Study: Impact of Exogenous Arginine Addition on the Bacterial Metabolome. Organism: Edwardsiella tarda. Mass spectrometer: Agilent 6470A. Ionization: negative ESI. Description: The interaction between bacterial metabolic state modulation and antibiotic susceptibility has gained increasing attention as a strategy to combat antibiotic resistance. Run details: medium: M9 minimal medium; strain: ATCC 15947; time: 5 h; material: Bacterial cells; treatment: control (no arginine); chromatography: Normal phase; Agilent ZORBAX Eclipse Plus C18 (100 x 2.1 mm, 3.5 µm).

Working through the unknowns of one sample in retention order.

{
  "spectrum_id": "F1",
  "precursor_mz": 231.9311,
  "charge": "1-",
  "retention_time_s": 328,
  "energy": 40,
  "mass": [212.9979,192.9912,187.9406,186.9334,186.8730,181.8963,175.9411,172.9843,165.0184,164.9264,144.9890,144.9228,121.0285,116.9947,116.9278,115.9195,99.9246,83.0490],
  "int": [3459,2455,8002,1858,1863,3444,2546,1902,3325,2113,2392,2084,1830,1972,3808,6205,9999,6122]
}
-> Mass differences fit CO2 to 187.9406, C2H7N to 186.8730. No formula scored well. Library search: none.

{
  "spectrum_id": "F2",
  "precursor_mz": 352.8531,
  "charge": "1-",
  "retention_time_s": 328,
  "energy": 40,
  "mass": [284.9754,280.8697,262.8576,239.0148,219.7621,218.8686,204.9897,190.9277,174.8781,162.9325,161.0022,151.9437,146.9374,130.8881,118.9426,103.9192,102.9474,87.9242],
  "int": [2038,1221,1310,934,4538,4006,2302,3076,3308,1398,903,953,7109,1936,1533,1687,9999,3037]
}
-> Reads as inorganic or metal-containing ion. Confidence 0.80.

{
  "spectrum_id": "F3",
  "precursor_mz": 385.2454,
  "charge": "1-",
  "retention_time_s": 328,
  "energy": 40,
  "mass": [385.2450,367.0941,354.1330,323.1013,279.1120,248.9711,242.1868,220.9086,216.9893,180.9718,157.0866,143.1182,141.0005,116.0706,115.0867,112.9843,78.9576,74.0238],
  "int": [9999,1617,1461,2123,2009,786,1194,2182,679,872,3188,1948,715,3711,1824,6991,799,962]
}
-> Ion formula C18H33N4O5-; adduct and structure open. A better scan would help confirm this. The spectrum may be mixed.

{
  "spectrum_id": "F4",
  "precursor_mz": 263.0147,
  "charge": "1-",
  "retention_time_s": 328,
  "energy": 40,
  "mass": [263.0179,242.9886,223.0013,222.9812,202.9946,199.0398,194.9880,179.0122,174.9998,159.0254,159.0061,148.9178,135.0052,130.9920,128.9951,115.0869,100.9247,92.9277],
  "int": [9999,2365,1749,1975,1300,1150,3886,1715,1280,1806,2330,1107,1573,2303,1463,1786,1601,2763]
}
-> Tentative composition C10H6F3O5-. This ion alone may not settle the call. The spectrum may be mixed.

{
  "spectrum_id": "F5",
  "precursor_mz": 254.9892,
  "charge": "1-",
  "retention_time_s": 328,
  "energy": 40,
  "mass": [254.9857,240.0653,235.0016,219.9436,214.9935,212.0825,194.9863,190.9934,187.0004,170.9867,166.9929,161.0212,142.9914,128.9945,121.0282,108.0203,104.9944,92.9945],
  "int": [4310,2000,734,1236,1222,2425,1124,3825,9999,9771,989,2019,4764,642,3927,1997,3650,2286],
  "label": ["C6H2F7O3- (precursor)","","","","","","C4HF6O2- (C2HFO lost)","C5HF6O- (CHFO2 lost)","","","","","C4F5-","","","","C4F3-","C3F3-"]
}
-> Tentative composition C6H2F7O3-. Confidence 0.75.

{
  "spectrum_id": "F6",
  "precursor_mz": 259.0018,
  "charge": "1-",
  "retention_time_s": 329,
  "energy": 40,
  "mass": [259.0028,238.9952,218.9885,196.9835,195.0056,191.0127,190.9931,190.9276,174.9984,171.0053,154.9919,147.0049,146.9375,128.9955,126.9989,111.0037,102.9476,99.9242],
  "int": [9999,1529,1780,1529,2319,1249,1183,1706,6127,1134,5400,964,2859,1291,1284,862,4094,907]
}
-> Tentative composition C6H4F7O3-. The selected precursor is its M+2 isotope peak. Confidence 0.82. The spectrum may be mixed.

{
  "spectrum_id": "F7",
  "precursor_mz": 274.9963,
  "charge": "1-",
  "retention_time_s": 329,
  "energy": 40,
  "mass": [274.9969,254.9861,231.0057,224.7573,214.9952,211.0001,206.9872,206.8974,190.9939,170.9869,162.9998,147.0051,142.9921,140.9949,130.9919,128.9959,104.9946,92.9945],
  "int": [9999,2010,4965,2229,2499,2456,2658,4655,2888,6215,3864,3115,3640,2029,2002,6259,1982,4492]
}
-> Mass differences fit CO2 to 231.0057. No formula scored well. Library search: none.

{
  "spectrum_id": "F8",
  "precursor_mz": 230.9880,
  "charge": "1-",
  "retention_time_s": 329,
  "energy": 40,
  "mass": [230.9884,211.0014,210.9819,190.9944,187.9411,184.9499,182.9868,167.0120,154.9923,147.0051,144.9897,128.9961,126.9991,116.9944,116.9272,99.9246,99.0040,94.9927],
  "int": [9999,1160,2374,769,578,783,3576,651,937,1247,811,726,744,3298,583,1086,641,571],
  "label": ["C7HF6O2- (precursor)","","C7F5O2- (HF lost)","","","","","","","","","","","C5F3-","","","C5HF2-",""]
}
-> Ion C7HF6O2-, likely [M-H]- of C7H2F6O2; structure open. A better scan would help confirm this. Confidence 0.77. The spectrum may be mixed.

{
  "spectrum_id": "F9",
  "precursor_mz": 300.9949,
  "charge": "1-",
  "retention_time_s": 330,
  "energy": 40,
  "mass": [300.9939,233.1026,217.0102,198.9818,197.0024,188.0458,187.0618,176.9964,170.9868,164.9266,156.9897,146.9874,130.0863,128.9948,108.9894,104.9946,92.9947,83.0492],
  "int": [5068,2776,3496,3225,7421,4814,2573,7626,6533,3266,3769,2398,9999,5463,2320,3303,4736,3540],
  "label": ["C7H4F7O5- (precursor)","","C4H4F7O2- (C3O3 lost)","","C4H3F6O2-","","","C4H2F5O2-","","","","","","","C3F3O-","C4F3-","C3F3-",""]
}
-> Tentative composition C7H4F7O5-. This ion alone may not settle the call. Confidence 0.71. The spectrum may be mixed.

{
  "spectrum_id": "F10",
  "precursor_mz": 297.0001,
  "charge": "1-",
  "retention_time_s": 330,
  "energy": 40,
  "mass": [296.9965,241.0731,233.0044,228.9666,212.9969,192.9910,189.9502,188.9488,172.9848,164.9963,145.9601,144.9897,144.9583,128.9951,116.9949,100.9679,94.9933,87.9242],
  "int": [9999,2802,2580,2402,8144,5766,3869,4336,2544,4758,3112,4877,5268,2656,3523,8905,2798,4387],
  "label": ["C8H4F7O4- (precursor)","","","","","","","","","","","","","","C5F3-","","",""]
}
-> Tentative composition C8H4F7O4-. This ion alone may not settle the call. Confidence 0.72. The spectrum may be mixed.

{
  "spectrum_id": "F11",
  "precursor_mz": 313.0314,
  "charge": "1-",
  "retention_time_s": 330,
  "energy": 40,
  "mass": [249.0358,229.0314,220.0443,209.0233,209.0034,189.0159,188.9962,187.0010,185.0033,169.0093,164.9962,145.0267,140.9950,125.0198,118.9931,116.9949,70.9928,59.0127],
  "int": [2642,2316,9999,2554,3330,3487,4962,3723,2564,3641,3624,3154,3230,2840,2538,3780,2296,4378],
  "label": ["C8H7F6O2- (CHFO2 lost)","","","","","C5H5F4O3-","","C5H3F4O3-","","","","C7H4F3-","","C7H3F2-","","C5F3-","C3FO-","C2H3O2-"]
}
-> Tentative composition C9H8F7O4-. This ion alone may not settle the call. Confidence 0.59. The spectrum may be mixed.

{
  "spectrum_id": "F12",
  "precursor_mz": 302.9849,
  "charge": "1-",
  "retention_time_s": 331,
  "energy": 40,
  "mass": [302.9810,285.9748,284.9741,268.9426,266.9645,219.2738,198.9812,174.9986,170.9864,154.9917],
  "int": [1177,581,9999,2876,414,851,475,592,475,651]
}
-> Reads as inorganic or metal-containing ion. Confidence 0.80. The spectrum may be mixed.

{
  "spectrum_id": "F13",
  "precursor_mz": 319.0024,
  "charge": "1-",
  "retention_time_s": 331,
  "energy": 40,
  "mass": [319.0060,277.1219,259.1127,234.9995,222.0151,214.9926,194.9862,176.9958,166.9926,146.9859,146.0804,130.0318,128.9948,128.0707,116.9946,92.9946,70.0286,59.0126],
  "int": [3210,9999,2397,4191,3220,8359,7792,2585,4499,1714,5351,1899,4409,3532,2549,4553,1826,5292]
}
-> No formula scored well. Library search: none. The spectrum may be mixed.

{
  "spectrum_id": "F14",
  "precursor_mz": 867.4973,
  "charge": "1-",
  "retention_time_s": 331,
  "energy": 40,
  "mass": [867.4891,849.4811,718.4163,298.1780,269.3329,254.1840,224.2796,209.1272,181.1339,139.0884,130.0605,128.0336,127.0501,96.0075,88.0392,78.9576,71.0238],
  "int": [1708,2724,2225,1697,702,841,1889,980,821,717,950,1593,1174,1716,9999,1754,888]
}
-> No formula scored well. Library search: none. The spectrum may be mixed.

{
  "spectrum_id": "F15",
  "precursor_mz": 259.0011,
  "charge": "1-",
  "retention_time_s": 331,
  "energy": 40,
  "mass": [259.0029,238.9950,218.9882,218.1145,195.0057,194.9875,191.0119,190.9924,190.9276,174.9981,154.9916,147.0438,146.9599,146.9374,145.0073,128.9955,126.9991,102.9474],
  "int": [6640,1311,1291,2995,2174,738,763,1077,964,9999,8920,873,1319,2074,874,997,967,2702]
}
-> Tentative composition C6H4F7O3-. The selected precursor is its M+2 isotope peak. Confidence 0.50.

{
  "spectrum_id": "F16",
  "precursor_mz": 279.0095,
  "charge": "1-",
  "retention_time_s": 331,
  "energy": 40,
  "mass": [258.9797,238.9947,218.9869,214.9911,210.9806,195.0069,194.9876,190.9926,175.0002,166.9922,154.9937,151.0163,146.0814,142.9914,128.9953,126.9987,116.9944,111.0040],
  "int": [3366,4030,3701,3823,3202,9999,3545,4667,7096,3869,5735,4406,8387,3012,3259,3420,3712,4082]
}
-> Tentative composition C10H6F3O6-. This ion alone may not settle the call.

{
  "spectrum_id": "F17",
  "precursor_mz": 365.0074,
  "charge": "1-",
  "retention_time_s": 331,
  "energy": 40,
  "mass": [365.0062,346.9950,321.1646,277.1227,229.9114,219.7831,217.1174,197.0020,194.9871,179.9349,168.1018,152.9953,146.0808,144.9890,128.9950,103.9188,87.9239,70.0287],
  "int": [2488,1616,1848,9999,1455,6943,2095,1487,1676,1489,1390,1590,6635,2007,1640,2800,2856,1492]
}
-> No formula scored well. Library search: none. The spectrum may be mixed.

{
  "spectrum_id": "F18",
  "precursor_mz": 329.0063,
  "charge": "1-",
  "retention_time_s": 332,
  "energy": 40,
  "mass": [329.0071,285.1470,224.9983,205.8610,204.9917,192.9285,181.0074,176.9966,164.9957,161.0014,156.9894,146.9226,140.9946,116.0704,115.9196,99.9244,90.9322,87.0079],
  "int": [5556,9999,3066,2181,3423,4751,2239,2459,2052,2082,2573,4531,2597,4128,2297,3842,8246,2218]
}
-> No formula scored well. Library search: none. The spectrum may be mixed.

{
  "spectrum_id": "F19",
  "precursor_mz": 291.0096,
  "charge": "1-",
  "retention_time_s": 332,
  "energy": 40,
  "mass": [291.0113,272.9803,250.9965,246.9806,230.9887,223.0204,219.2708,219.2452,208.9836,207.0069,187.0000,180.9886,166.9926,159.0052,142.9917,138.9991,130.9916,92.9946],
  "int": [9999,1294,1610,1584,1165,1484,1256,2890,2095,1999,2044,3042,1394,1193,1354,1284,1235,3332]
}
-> Mass differences fit C2H4O2 to 230.9887. No formula scored well. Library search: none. The spectrum may be mixed.

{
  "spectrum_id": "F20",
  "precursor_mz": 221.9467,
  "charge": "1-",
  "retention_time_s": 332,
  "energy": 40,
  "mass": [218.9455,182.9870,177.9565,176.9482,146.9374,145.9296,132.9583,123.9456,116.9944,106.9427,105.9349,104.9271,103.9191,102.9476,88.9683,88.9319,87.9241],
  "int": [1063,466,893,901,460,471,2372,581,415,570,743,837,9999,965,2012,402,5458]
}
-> Reads as inorganic or metal-containing ion. Confidence 0.80.

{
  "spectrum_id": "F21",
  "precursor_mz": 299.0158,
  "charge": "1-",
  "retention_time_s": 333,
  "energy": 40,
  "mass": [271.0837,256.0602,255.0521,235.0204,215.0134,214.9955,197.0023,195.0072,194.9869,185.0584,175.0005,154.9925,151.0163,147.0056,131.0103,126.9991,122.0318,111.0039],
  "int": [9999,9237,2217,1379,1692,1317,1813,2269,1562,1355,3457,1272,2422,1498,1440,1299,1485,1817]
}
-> Ion formula C8H6F7O4-; adduct and structure open. A better scan would help confirm this.

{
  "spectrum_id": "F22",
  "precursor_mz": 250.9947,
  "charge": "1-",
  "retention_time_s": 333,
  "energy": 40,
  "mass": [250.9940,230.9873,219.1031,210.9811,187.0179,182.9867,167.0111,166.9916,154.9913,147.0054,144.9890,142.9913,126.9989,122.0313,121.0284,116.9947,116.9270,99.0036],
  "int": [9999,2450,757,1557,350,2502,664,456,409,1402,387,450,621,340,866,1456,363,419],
  "label": ["C7H2F7O2- (precursor)","C7HF6O2- (HF lost)","","","","","","","C5F5- (C2H2F2O2 lost)","","","C4F5-","","","","C5F3-","","C5HF2-"]
}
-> Tentative composition C7H2F7O2-. Confidence 0.75. The spectrum may be mixed.

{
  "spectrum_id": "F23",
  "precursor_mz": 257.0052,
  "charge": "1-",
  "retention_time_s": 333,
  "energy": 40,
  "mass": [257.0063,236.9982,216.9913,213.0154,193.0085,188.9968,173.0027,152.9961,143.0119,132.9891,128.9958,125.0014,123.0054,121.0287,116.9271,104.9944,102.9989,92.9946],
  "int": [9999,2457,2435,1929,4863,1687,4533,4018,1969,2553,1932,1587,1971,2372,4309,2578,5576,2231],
  "label": ["C6H4F7O3- (precursor)","C6H3F6O3- (HF lost)","","C5H4F7O- (CO2 lost)","C5H3F6O- (CHFO2 lost)","C5H2F5O2- (CH2F2O lost)","C5H2F5O- (CH2F2O2 lost)","","C4H3F4O-","C5F3O-","","","C4H2F3O-","","","C4F3-","C4HF2O-","C3F3-"]
}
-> Tentative composition C6H4F7O3-. Confidence 0.84.

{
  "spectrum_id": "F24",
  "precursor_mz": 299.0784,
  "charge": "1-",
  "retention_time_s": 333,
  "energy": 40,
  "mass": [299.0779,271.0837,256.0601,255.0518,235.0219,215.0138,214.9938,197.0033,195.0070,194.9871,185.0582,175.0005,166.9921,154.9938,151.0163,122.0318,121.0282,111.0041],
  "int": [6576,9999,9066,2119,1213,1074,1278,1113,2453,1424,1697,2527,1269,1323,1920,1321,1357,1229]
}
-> Ion C14H11N4O4-, likely [M-H]- of C14H12N4O4; structure open. The spectrum may be mixed.

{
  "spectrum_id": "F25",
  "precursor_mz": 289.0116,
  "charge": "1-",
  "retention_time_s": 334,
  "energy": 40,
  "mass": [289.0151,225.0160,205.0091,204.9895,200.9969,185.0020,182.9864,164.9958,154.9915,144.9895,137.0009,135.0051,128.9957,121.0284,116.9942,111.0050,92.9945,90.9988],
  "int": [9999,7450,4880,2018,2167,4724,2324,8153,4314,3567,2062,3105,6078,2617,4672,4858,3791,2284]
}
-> No formula scored well. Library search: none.
